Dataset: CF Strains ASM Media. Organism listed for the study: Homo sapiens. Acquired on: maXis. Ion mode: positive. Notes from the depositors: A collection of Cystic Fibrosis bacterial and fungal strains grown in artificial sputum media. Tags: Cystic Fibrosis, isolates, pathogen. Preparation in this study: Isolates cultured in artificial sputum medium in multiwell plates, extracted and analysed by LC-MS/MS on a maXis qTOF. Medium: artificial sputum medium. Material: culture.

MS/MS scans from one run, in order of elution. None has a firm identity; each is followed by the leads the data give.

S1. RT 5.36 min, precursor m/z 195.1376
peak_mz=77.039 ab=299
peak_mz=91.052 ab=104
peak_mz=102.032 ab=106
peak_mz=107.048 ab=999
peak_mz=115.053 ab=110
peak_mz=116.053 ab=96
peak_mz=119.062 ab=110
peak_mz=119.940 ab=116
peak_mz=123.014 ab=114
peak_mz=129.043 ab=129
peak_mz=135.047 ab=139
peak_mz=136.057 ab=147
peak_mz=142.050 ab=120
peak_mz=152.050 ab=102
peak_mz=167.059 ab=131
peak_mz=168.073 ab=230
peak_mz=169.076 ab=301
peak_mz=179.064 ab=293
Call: Likely formula C12H18O2 ([M+H]+, ion C12H19O2+). Much of the strong signal is not assigned to this ion.

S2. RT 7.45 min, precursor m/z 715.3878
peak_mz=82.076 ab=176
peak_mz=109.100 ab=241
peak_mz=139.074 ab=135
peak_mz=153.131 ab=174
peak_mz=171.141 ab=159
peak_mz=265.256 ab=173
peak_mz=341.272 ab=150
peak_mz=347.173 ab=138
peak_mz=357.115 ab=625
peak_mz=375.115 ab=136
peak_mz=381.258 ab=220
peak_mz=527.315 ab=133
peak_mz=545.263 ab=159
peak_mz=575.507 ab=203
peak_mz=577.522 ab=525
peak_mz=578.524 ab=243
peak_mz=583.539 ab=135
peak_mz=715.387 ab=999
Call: Tentative composition C34H60NaO14+.

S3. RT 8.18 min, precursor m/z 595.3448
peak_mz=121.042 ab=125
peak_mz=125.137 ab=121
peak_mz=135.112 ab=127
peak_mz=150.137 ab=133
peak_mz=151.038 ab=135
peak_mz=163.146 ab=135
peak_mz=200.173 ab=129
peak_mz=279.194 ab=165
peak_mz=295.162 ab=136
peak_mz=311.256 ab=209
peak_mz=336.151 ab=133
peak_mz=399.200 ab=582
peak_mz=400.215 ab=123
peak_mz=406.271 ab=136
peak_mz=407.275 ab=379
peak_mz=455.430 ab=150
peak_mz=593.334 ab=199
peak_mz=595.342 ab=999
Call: No confident formula. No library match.

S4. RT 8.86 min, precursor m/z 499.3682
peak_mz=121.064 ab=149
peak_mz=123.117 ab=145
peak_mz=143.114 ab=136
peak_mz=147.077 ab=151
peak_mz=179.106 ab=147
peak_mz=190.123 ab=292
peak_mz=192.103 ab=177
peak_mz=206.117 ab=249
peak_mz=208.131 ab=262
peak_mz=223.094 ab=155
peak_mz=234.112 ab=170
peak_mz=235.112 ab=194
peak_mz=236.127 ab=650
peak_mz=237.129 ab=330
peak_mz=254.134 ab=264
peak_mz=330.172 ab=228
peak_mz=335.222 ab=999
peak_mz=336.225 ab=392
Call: Small ions: 123.117 C9H15+. No confident formula. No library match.

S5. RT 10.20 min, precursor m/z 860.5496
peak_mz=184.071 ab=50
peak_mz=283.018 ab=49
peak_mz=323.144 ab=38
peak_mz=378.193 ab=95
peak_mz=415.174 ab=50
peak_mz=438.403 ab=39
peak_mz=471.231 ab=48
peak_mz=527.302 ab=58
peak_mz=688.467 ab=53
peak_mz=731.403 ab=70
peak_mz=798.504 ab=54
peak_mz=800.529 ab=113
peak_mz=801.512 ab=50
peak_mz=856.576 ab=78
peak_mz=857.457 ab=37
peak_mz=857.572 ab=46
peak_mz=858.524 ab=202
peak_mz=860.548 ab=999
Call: Mass differences fit C2H4O2 to 800.529. No confident formula. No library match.
